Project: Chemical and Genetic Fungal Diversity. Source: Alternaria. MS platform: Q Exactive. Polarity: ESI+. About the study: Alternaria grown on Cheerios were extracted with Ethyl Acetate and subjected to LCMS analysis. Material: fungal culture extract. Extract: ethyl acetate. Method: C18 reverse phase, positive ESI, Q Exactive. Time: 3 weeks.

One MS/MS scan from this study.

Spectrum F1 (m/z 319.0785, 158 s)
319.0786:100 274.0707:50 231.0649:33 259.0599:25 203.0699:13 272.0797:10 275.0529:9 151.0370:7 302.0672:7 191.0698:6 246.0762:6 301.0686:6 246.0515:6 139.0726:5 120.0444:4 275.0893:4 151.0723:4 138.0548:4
The ion is C14H16NaO7+. This ion alone may not settle the call.
Peaks: m/z 139.0726 C6H12NaO2+; m/z 151.0370 C6H8NaO3+; m/z 151.0723 C7H12NaO2+; m/z 191.0698 C11H11O3+; m/z 203.0699 C12H11O3+; m/z 231.0649 C13H11O4+ (loss of CH5NaO3); m/z 246.0515 C13H10O5+•; m/z 259.0599 C14H11O5+ (loss of H5NaO2); m/z 275.0529 C12H12NaO6+ (loss of C2H4O); m/z 275.0893 C13H16NaO5+ (loss of CO2); m/z 301.0686 C14H14NaO6+ (loss of H2O); m/z 319.0786 C14H16NaO7+ precursor
